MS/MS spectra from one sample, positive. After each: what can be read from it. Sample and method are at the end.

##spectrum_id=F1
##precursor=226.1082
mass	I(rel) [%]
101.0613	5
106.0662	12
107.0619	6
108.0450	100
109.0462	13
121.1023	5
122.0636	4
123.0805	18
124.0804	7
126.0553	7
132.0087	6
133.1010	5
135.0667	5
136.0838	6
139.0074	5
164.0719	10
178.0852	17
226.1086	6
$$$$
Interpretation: C11H16NO4+; most likely C11H15NO4 as [M+H]+. No structure assigned. This scan alone may not settle the call. (p = 0.75). Observed at 0.4 min.
Fragment ions: 106.0662 C7H8N+; 108.0450 C6H6NO+; 126.0553 C6H8NO2+; 133.1010 C10H13+ (loss of CH3NO4); 178.0852 C10H12NO2+ (loss of CH4O2); 226.1086 C11H16NO4+ precursor

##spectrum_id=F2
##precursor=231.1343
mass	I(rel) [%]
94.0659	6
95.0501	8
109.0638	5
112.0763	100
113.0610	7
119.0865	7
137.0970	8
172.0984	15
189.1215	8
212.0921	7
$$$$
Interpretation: C10H19N2O4+; most likely C10H18N2O4 as [M+H]+. No structure assigned. (p = 0.86). Observed at 0.4 min.
Fragment ions: 94.0659 C6H8N+; 95.0501 C6H7O+; 109.0638 C7H9O+; 112.0763 C6H10NO+; 119.0865 C9H11+; 137.0970 C9H13O+ (loss of CH6N2O3)
Possible structures for C10H18N2O4 [M+H]+ (probability): CC(=O)NC1CN2CCC(O)C2C(O)C1O (0.12); other (0.88)

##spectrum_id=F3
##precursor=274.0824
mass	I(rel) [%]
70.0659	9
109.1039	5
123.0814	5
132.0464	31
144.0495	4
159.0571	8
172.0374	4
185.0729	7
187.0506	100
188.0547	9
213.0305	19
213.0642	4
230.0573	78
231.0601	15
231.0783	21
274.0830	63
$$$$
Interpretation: C13H12N3O4+; most likely C13H11N3O4 as [M+H]+. No structure assigned. Observed at 3.0 min.

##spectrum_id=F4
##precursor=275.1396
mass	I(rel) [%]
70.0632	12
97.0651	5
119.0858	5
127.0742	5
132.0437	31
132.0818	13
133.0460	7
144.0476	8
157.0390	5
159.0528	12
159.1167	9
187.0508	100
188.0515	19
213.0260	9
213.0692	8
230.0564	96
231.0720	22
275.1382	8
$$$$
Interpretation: Small ions: 159.1167 C12H15+, 132.0818 C9H10N+, 119.0858 C9H11+. Observed at 3.0 min.

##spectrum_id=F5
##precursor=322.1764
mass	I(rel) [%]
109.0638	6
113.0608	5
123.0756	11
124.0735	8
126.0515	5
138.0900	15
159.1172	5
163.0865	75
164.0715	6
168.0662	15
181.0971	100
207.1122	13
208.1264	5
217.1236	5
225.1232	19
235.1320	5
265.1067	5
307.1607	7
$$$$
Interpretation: Ion formula probably C16H24N3O4+. (p = 0.67). Observed at 3.2 min.
Fragment ions: 109.0638 C7H9O+; 159.1172 C12H15+; 163.0865 C9H11N2O+; 164.0715 C9H10NO2+; 168.0662 C8H10NO3+; 181.0971 C9H13N2O2+; 207.1122 C11H15N2O2+; 217.1236 C14H17O2+; 225.1232 C11H17N2O3+ (loss of C5H7NO); 235.1320 C14H19O3+ (loss of C2H5N3O)

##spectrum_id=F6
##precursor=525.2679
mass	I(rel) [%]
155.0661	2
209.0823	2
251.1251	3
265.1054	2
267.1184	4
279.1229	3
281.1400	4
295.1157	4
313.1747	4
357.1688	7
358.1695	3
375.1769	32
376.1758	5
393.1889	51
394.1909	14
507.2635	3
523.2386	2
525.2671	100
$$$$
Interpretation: Ion formula probably C25H42NaO10+. (p = 0.51). Observed at 3.3 min.
Fragment ions: 251.1251 C12H20NaO4+; 279.1229 C15H19O5+; 281.1400 C15H21O5+; 375.1769 C19H28NaO6+; 393.1889 C19H30NaO7+; 525.2671 C25H42NaO10+ precursor

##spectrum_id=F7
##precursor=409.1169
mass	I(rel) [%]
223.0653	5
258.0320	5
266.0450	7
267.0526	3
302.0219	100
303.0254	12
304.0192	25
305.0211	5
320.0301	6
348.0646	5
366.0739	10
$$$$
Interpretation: Ion formula probably C19H22ClN2O6+. Much of the strong signal is not assigned to this ion. Observed at 3.6 min.

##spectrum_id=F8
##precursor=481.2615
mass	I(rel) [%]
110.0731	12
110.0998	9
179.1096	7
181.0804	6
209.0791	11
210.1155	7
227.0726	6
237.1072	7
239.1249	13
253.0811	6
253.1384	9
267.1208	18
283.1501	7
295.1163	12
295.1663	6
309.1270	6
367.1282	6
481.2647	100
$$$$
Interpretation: Ion formula probably C20H42NaO11+. Another ion of the same compound would help confirm this. Observed at 3.7 min.

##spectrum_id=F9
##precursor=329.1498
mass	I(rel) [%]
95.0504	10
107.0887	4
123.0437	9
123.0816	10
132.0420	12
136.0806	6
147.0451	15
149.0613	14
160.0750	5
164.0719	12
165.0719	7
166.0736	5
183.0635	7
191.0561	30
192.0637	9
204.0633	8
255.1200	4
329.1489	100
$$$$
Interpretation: No confident match or formula. Observed at 3.9 min.

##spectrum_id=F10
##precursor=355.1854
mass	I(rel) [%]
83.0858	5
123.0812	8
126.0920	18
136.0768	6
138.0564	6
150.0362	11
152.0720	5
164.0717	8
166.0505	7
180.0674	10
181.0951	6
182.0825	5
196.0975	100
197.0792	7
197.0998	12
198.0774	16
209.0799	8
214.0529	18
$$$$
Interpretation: Small ions: 136.0768 C8H10NO+, 126.0920 C7H12NO+, 83.0858 C6H11+. Observed at 4.0 min.

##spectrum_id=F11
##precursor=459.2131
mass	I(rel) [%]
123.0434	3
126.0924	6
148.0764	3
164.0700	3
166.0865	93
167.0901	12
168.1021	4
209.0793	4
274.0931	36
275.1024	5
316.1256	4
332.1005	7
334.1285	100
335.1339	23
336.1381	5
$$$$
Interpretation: Small ions: 126.0924 C7H12NO+. Candidate ion formulas, none certain: C24H31N2O7+, score 0.23. Observed at 4.1 min.

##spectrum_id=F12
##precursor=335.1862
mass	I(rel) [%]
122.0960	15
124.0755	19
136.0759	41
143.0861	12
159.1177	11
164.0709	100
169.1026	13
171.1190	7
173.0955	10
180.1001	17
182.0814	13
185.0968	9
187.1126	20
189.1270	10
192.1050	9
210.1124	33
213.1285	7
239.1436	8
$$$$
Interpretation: Ion formula probably C19H27O5+. Another ion of the same compound would help confirm this. Much of the strong signal is not assigned to this ion. Observed at 4.2 min.

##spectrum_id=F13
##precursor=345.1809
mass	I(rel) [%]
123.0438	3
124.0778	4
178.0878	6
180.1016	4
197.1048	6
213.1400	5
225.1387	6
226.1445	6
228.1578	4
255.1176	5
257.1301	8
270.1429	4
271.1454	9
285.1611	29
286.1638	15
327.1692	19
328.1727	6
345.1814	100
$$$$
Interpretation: [M+H]+ of C19H24N2O4; best candidate, uncertain: CC1=NC(=Cc2[nH]c(C)c(CCC(=O)O)c2C)C(C)=C1CCC(=O)O. (p = 0.53). Observed at 4.2 min.
Fragment ions: 180.1016 C10H14NO2+; 197.1048 C10H15NO3+•; 213.1400 C14H17N2+; 225.1387 C15H17N2+; 226.1445 C12H20NO3+; 257.1301 C15H17N2O2+ (loss of C4H8O2); 271.1454 C16H19N2O2+ (loss of C3H6O2); 285.1611 C17H21N2O2+ (loss of C2H4O2); 327.1692 C19H23N2O3+ (loss of H2O); 345.1814 C19H25N2O4+ precursor
Possible structures for C19H24N2O4 [M+H]+ (probability): CC1=NC(=Cc2[nH]c(C)c(CCC(=O)O)c2C)C(C)=C1CCC(=O)O (0.53); CC1=NC(=Cc2[nH]c(C)c(CCC(=O)O)c2C)C(CCC(=O)O)=C1C (in silico) (0.03); other (0.44)

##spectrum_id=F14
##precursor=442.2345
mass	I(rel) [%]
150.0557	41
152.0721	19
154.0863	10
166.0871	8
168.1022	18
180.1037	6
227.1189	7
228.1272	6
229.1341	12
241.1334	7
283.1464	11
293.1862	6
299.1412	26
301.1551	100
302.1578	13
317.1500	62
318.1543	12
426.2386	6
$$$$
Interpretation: Ion formula probably C24H32N3O5+. This scan alone may not settle the call. (p = 0.88). Observed at 4.2 min.
Fragment ions: 150.0557 C8H8NO2+; 154.0863 C8H12NO2+; 166.0871 C9H12NO2+; 168.1022 C9H14NO2+; 227.1189 C14H15N2O+; 229.1341 C14H17N2O+; 241.1334 C15H17N2O+; 283.1464 C22H19+; 293.1862 C16H25N2O3+; 299.1412 C22H19O+; 301.1551 C17H21N2O3+; 317.1500 C17H21N2O4+

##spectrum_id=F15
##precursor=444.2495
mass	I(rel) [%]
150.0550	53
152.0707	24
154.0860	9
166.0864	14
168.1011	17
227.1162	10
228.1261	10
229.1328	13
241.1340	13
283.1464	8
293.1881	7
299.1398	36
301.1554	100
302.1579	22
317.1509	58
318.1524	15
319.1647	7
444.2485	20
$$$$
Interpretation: Ion formula probably C24H34N3O5+. (p = 0.76). Observed at 4.2 min.
Fragment ions: 150.0550 C8H8NO2+; 152.0707 C8H10NO2+; 154.0860 C8H12NO2+; 166.0864 C9H12NO2+; 168.1011 C9H14NO2+; 227.1162 C14H15N2O+; 229.1328 C14H17N2O+; 241.1340 C15H17N2O+; 283.1464 C22H19+; 299.1398 C17H19N2O3+; 301.1554 C17H21N2O3+; 317.1509 C17H21N2O4+; 319.1647 C17H23N2O4+; 444.2485 C24H34N3O5+ precursor

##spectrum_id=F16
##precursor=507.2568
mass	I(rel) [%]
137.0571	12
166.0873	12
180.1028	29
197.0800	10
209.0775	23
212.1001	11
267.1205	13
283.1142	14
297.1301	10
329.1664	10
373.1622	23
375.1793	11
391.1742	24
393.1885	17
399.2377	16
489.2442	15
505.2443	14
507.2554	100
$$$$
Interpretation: Neutral losses: H2O to 489.2442. Small ions: 166.0873 C9H12NO2+. Observed at 4.3 min.

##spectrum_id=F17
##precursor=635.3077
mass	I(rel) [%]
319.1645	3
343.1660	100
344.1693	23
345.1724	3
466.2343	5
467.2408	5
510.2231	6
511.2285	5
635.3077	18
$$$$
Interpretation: Ion formula probably C34H43N4O8+. This scan alone may not settle the call. (p = 0.69). Observed at 4.3 min.
Fragment ions: 343.1660 C19H23N2O4+; 510.2231 C27H32N3O7+; 511.2285 C29H35O8+; 635.3077 C34H43N4O8+ precursor

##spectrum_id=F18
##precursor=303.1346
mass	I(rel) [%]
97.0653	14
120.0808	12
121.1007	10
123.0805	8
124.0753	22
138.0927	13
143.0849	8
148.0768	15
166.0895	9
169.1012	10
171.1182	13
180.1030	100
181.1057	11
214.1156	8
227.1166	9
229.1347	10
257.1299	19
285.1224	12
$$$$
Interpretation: Ion formula probably C16H19N2O4+. (p = 0.59). Observed at 4.4 min.
Fragment ions: 97.0653 C6H9O+; 120.0808 C8H10N+; 121.1007 C9H13+; 124.0753 C7H10NO+; 143.0849 C11H11+; 169.1012 C13H13+; 180.1030 C10H14NO2+; 227.1166 C14H15N2O+ (loss of C2H4O3); 229.1347 C14H17N2O+ (loss of C2H2O3); 257.1299 C15H17N2O2+ (loss of CH2O2); 285.1224 C16H17N2O3+ (loss of H2O)
Possible structures for C16H18N2O4 [M+H]+ (probability): COC(=O)C(Cc1ccccc1)NC(=O)NCc1ccco1 (0.15); other (0.85)

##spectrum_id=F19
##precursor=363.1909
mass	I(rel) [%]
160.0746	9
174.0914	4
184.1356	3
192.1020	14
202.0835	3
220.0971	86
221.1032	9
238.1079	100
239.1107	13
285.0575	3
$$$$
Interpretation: Ion formula probably C19H27N2O5+. (p = 0.65). Observed at 4.5 min.
Fragment ions: 160.0746 C10H10NO+; 174.0914 C11H12NO+; 192.1020 C11H14NO2+; 220.0971 C12H14NO3+; 238.1079 C12H16NO4+
Possible structures for C19H26N2O5 [M+H]+ (probability): O=C(NC1CCCCC1)NC1C2COC(O2)C(Oc2ccccc2)C1O (0.10); other (0.90)

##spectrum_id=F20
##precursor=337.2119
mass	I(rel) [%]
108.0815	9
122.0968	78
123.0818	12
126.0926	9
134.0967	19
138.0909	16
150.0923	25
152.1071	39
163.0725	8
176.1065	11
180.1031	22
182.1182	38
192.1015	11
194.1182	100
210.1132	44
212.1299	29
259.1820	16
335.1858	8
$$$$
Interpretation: Small ions: 150.0923 C9H12NO+, 134.0967 C9H12N+, 122.0968 C8H12N+, 108.0815 C7H10N+. Candidate ion formulas, none certain: C18H29N2O4+, score 0.36. Observed at 4.5 min.

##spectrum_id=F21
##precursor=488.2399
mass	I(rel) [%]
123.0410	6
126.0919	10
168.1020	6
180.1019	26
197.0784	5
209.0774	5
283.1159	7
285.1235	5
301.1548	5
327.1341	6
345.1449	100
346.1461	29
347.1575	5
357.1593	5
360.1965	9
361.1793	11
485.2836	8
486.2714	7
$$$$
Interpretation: Ion formula C25H34N3O7+; adduct and structure open. This scan alone may not settle the call. (p = 0.90). Observed at 4.6 min.
Fragment ions: 126.0919 C7H12NO+; 168.1020 C9H14NO2+; 180.1019 C10H14NO2+; 285.1235 C16H17N2O3+; 301.1548 C17H21N2O3+; 327.1341 C18H19N2O4+; 345.1449 C18H21N2O5+; 347.1575 C18H23N2O5+; 357.1593 C23H21N2O2+; 360.1965 C24H26NO2+; 361.1793 C24H25O3+

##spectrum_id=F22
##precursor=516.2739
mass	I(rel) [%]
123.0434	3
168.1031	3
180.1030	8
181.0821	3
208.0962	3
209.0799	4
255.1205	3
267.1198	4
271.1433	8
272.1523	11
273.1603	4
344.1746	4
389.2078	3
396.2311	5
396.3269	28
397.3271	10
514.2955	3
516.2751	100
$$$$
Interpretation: Ion formula probably C27H43NNaO5S+. Another ion of the same compound would help confirm this. Observed at 4.7 min.

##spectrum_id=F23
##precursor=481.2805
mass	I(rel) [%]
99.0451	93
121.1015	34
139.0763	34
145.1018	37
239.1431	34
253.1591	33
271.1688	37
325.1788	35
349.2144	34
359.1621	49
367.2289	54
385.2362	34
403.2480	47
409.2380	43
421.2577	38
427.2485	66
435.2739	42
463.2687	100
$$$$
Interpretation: C26H41O8+; most likely C26H40O8 as [M+H]+. No structure assigned. (p = 0.81). Observed at 4.8 min.
Fragment ions: 99.0451 C5H7O2+; 121.1015 C9H13+; 139.0763 C8H11O2+; 145.1018 C11H13+; 239.1431 C17H19O+; 253.1591 C18H21O+; 271.1688 C18H23O2+; 349.2144 C24H29O2+; 367.2289 C24H31O3+; 385.2362 C24H33O4+ (loss of C2H8O4); 403.2480 C24H35O5+ (loss of C2H6O3); 409.2380 C26H33O4+ (loss of H8O4); 421.2577 C24H37O6+ (loss of C2H4O2); 427.2485 C26H35O5+ (loss of 3 H2O); 435.2739 C25H39O6+ (loss of CH2O2); 463.2687 C26H39O7+ (loss of H2O)

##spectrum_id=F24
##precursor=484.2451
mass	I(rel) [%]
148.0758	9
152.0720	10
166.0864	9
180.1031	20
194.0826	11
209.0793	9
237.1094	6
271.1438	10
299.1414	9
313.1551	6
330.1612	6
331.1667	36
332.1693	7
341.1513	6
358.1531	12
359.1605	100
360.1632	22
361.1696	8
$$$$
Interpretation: Ion formula probably C26H34N3O6+. (p = 0.66). Observed at 4.9 min.
Fragment ions: 148.0758 C9H10NO+; 166.0864 C9H12NO2+; 180.1031 C10H14NO2+; 194.0826 C13H10N2+•; 271.1438 C16H19N2O2+; 313.1551 C18H21N2O3+; 358.1531 C19H22N2O5+•; 359.1605 C19H23N2O5+

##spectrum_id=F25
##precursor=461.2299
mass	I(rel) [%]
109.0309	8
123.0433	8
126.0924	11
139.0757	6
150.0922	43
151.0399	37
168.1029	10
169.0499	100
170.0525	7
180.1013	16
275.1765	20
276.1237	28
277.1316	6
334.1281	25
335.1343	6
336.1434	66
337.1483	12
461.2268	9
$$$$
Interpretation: Small ions: 168.1029 C9H14NO2+, 150.0922 C9H12NO+, 126.0924 C7H12NO+. Observed at 5.0 min.

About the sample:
Organism listed for the study: Homo sapiens
Instrument: maXis
Preparation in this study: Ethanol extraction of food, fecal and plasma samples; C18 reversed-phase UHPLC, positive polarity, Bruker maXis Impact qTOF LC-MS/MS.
Study design: A foodomics reference dataset profiling metabolites of many foods, beverages, feces and plasma by untargeted LC-MS/MS. Each run is a different food item, so there is no designed comparison between conditions.
Method: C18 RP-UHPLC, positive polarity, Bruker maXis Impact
Extract: ethanol
Title: CIAO C18-LC-MS/MS Positive Polarity
